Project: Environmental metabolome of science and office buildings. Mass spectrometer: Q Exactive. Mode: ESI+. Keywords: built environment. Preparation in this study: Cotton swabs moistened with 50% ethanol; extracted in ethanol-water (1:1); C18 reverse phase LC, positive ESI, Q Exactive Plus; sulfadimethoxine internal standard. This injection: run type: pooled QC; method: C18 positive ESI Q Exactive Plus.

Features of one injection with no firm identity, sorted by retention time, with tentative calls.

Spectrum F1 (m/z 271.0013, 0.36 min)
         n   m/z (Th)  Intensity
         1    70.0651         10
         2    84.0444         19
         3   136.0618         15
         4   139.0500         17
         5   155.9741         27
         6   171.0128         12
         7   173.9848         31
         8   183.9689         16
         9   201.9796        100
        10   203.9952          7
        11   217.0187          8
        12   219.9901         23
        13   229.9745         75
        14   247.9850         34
By mass alone: 70.0651 C4H8N+.

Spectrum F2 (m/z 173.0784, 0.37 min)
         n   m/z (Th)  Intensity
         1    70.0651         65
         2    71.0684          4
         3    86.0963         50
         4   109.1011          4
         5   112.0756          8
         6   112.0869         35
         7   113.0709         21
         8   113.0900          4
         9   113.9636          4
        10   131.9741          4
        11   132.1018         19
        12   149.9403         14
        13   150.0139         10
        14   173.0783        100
By mass alone: 113.0709 C5H9N2O+, 112.0869 C5H10N3+, 70.0651 C4H8N+. Commonly read as 70.0651 (proline immonium), though other structures fit.

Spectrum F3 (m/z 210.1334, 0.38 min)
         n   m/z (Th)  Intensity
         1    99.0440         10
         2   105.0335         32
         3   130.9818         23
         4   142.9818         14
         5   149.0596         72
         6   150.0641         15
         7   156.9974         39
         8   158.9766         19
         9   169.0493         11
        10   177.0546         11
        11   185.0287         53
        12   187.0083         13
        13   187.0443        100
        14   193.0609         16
Ion formula probably C8H20NO5+. This ion alone may not settle the call. Some main peaks are unassigned, so the spectrum may be mixed.

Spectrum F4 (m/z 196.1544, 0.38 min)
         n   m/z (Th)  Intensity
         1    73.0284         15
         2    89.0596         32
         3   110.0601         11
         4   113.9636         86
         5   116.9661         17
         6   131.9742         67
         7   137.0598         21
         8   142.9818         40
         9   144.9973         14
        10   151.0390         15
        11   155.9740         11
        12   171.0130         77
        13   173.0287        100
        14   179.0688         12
Composition C8H22NO4+; not identified further. This scan alone may not settle the call. Some main peaks are unassigned, so the spectrum may be mixed.

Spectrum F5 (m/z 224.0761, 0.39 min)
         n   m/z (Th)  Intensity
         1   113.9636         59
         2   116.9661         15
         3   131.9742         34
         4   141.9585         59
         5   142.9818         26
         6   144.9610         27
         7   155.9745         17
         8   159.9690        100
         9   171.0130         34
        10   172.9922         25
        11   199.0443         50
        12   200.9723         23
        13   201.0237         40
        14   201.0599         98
Ion formula probably C7H14NO7+. This ion alone may not settle the call. Some main peaks are unassigned, so the spectrum may be mixed.

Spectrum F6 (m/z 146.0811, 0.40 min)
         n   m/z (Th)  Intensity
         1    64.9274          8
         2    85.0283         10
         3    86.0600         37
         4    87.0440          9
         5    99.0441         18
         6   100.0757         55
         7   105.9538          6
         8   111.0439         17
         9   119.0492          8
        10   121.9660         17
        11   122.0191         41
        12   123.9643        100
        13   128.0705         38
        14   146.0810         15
Ion C6H12NO3+, likely [M+H]+ of C6H11NO3; structure open.
Annotated peaks: 146.0810: C6H12NO3+ precursor; 128.0705: C6H10NO2+ (loss of H2O); 111.0439: C6H7O2+ (loss of H2O + NH3); 100.0757: C5H10NO+ (loss of CH2O2); 99.0441: C5H7O2+ (loss of CH5NO); 87.0440: C4H7O2+ (loss of C2H5NO); 86.0600: C4H8NO+ (loss of C2H4O2); 85.0283: C4H5O2+ (loss of C2H7NO)

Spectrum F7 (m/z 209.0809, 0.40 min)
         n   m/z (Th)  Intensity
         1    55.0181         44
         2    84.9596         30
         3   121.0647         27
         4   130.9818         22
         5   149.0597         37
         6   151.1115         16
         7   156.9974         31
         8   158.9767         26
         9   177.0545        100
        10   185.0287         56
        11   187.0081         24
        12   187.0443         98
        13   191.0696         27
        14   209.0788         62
Losses from the precursor: H2O to 191.0696, CH4O to 177.0545, C2H4O2 to 149.0597. By mass alone: 121.0647 C8H9O+, 55.0181 C3H3O+.

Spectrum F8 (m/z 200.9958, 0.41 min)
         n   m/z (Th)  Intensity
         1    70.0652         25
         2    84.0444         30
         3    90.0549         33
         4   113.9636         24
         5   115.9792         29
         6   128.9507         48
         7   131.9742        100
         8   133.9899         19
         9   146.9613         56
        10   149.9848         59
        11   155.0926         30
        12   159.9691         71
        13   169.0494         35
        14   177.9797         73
Reads as inorganic or metal-containing ion.

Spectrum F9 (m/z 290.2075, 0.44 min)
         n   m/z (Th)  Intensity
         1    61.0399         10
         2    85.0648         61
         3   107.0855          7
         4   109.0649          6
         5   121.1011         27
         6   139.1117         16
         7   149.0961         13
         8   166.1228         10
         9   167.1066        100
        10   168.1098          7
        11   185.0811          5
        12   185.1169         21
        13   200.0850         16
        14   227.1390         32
Ranked ion formulas (unconfirmed): C13H28N3O4+ 0.36. By mass alone: 167.1066 C10H15O2+, 166.1228 C10H16NO+, 139.1117 C9H15O+, 121.1011 C9H13+, 109.0649 C7H9O+, 107.0855 C8H11+, 85.0648 C5H9O+.

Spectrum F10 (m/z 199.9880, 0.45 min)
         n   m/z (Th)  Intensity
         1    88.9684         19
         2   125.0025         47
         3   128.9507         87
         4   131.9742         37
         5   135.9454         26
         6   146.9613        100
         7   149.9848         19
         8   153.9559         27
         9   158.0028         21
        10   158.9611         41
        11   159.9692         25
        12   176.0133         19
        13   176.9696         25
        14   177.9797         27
Likely iron adduct ion: FeC5H8N2O3+.

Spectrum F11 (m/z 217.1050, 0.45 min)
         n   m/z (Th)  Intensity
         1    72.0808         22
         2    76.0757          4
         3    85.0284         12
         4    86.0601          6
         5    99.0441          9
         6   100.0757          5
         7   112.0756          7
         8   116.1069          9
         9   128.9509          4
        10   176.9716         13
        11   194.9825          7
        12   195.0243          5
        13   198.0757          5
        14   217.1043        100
By mass alone: 112.0756 C6H10NO+, 100.0757 C5H10NO+, 86.0601 C4H8NO+, 76.0757 C3H10NO+, 72.0808 C4H10N+.

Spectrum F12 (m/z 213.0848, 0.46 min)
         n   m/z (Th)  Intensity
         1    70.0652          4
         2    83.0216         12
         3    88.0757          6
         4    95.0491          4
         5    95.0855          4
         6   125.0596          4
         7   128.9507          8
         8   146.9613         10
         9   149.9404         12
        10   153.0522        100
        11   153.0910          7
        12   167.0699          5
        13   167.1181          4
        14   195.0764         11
By mass alone: 88.0757 C4H10NO+.

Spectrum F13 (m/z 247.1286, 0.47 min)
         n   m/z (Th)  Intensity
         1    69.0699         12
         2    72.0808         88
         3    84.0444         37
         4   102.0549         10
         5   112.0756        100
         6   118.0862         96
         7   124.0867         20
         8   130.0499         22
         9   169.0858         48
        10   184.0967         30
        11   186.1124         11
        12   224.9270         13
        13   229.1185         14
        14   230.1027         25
Ion C10H19N2O5+, likely [M+H]+ of C10H18N2O5; structure open. This scan alone may not settle the call.
Annotated peaks: 230.1027: C10H16NO5+ (loss of NH3); 229.1185: C10H17N2O4+ (loss of H2O); 186.1124: C9H16NO3+ (loss of CH3NO2); 184.0967: C9H14NO3+ (loss of CH5NO2); 169.0858: C9H13O3+ (loss of CH6N2O2); 130.0499: C5H8NO3+; 118.0862: C5H12NO2+; 112.0756: C6H10NO+; 102.0549: C4H8NO2+; 84.0444: C4H6NO+; 72.0808: C4H10N+; 69.0699: C5H9+
Structure candidates for C10H18N2O5 [M+H]+, most likely first: 19% gamma-glutamylvaline, CC(C)C(NC(=O)CCC(N)C(=O)O)C(=O)O; 11% 2-amino-5-[[(1S)-1-carboxybutyl]amino]-5-oxopentanoic acid, CCCC(NC(=O)CCC(N)C(=O)O)C(=O)O; 5% H-glu-val-oh, CC(C)C(NC(=O)C(N)CCC(=O)O)C(=O)O; 65% other

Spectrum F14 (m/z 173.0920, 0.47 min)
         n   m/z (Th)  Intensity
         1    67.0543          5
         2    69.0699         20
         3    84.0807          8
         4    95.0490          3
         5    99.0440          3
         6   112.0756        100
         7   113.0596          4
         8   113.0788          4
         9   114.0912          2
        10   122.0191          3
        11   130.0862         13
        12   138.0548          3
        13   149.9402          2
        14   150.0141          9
Ion C7H13N2O3+, likely [M+H]+ of C7H12N2O3; structure open.
Annotated peaks: 130.0862: C6H12NO2+ (loss of HNCO); 113.0596: C6H9O2+ (loss of CH4N2O); 112.0756: C6H10NO+ (loss of CH3NO2); 84.0807: C5H10N+ (loss of C2H3NO3); 69.0699: C5H9+; 67.0543: C5H7+

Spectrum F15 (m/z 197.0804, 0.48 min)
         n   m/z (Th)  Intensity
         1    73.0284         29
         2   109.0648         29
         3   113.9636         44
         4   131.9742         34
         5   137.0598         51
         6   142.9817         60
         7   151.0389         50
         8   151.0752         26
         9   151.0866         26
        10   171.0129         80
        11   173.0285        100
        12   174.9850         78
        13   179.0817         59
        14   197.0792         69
Losses from the precursor: CH2O2 to 151.0752, C2H6O to 151.0389, C2H4O2 to 137.0598. By mass alone: 151.0866 C8H11N2O+, 137.0598 C8H9O2+, 109.0648 C7H9O+, 73.0284 C3H5O2+.

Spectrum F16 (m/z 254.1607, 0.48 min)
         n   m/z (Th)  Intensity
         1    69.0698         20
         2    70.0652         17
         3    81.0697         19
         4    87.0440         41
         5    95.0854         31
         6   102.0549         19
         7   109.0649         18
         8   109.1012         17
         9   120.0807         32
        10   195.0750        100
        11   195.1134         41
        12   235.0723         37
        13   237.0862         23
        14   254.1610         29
Ion formula probably C11H20N5O2+. The call may need more than this one scan.
Annotated peaks: 254.1610: C11H20N5O2+ precursor; 195.1134: C10H15N2O2+ (loss of CH5N3); 120.0807: C8H10N+; 109.1012: C8H13+; 109.0649: C7H9O+; 102.0549: C4H8NO2+; 95.0854: C7H11+; 87.0440: C4H7O2+; 81.0697: C6H9+; 70.0652: C4H8N+; 69.0698: C5H9+
Structure candidates for C11H19N5O2 [M+H]+, most likely first: 30% Verpacamide A, NC(N)=NCCCC1NC(=O)C2CCCN2C1=O; 70% other

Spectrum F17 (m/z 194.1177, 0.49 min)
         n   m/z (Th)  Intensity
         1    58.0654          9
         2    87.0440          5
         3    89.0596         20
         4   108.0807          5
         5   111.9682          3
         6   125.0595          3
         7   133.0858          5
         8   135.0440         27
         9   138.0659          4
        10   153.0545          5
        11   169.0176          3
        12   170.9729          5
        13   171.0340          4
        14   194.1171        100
Ion C11H16NO2+, likely [M+H]+ of C11H15NO2; structure open.
Annotated peaks: 194.1171: C11H16NO2+ precursor; 135.0440: C8H7O2+ (loss of C3H9N); 125.0595: C7H9O2+ (loss of C4H7N); 108.0807: C7H10N+ (loss of C4H6O2); 87.0440: C4H7O2+; 58.0654: C3H8N+
Structure candidates for C11H15NO2 [M+H]+, most likely first: 13% 4-[2-(methylamino)propyl]benzoic acid, CNC(C)Cc1ccc(C(=O)O)cc1; 87% other

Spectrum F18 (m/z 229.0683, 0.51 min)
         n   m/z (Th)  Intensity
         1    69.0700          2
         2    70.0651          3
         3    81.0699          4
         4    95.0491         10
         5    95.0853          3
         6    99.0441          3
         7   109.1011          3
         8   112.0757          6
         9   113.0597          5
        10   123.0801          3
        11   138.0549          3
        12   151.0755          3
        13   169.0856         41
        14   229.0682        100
Ion formula probably C8H14NaO6+. This ion alone may not settle the call.

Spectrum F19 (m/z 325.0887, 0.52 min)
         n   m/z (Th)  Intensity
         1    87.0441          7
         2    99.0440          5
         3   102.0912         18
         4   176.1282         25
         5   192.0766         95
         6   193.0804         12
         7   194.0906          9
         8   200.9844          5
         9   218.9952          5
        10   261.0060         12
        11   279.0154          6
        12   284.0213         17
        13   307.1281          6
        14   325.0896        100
Composition C13H18NaO8+; not identified further. This ion alone may not settle the call.

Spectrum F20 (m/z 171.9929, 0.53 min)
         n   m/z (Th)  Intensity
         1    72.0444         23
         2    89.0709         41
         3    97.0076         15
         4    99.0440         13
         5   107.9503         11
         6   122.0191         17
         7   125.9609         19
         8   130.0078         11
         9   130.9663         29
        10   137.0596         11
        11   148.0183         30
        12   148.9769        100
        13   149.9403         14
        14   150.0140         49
Reads as inorganic or metal-containing ion. This scan alone may not settle the call.

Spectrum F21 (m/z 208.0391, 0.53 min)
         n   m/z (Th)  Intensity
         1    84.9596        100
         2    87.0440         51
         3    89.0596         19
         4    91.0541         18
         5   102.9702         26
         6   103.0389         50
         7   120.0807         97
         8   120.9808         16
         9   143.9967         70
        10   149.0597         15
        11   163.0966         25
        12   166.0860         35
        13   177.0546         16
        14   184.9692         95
By mass alone: 103.0389 C4H7O3+, 89.0596 C4H9O2+, 87.0440 C4H7O2+. Commonly read as 89.0596 (polyethylene glycol unit), though other structures fit.

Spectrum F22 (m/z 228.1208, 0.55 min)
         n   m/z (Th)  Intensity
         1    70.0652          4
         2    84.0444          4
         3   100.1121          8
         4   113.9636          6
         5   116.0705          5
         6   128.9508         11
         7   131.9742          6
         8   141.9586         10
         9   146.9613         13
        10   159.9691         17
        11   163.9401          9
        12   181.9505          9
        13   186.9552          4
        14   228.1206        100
Composition C9H19NNaO4+; not identified further. This ion alone may not settle the call.

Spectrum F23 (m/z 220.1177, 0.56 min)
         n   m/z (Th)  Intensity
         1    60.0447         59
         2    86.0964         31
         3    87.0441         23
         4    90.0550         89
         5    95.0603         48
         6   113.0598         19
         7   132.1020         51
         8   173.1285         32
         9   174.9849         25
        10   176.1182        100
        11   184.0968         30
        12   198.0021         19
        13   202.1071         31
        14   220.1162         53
Composition C9H18NO5+; not identified further.
Annotated peaks: 220.1162: C9H18NO5+ precursor; 202.1071: C9H16NO4+ (loss of H2O); 184.0968: C9H14NO3+ (loss of 2 H2O); 132.1020: C6H14NO2+ (loss of C3H4O3); 113.0598: C6H9O2+; 90.0550: C3H8NO2+; 87.0441: C4H7O2+; 86.0964: C5H12N+; 60.0447: C2H6NO+

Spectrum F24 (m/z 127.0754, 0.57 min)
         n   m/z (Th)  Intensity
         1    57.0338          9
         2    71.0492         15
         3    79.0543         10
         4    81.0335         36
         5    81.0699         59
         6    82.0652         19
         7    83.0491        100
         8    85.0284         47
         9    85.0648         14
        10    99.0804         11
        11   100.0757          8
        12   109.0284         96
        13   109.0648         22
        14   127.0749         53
Ion C7H11O2+, likely [M+H]+ of C7H10O2; structure open.
Annotated peaks: 127.0749: C7H11O2+ precursor; 109.0648: C7H9O+ (loss of H2O); 99.0804: C6H11O+ (loss of CO); 85.0648: C5H9O+ (loss of C2H2O); 85.0284: C4H5O2+ (loss of C3H6); 83.0491: C5H7O+ (loss of C2H4O); 81.0699: C6H9+ (loss of CH2O2); 81.0335: C5H5O+ (loss of C2H6O); 79.0543: C6H7+ (loss of CH4O2); 71.0492: C4H7O+ (loss of C3H4O); 57.0338: C3H5O+ (loss of C4H6O)

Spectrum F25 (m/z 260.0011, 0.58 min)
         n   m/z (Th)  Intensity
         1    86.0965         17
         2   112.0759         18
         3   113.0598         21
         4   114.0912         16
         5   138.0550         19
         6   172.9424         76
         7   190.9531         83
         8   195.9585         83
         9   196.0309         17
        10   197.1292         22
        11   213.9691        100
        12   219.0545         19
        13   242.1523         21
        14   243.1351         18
Reads as inorganic or metal-containing ion.

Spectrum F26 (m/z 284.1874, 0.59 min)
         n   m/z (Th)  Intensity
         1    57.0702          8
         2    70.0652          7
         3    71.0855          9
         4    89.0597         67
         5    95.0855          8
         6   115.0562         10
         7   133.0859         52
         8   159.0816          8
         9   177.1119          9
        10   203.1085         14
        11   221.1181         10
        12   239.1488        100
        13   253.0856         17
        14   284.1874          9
By mass alone: 133.0859 C6H13O3+, 95.0855 C7H11+, 89.0597 C4H9O2+, 71.0855 C5H11+, 70.0652 C4H8N+, 57.0702 C4H9+. Commonly read as 133.0859 (polyethylene glycol unit), 89.0597 (polyethylene glycol unit), though other structures fit.

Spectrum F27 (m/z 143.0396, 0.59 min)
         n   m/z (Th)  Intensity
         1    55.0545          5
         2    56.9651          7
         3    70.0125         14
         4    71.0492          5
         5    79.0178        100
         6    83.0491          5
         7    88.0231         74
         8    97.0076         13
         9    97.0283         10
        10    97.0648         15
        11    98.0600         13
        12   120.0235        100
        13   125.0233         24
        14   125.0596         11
By mass alone: 98.0600 C5H8NO+, 97.0648 C6H9O+, 83.0491 C5H7O+, 71.0492 C4H7O+.

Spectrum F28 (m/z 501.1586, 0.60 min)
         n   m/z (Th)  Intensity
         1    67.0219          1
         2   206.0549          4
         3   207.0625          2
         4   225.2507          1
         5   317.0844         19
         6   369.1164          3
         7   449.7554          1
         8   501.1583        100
Tentatively COc1cc(OC)c(OC2OC(COC3OCC(O)(CO)C3O)C(O)C(O)C2O)c(OC)c1 or a related isomer (C20H30O13, [M+Na]+).
Annotated peaks: 501.1583: C20H30NaO13+ precursor; 369.1164: C15H22NaO9+; 317.0844: C11H18NaO9+; 207.0625: C9H12NaO4+; 206.0549: C9H11NaO4+•

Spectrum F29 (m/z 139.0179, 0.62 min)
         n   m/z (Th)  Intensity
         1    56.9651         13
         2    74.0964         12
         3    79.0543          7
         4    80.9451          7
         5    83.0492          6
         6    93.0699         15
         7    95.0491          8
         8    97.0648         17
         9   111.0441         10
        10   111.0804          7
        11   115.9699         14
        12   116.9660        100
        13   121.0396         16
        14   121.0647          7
Unassigned.
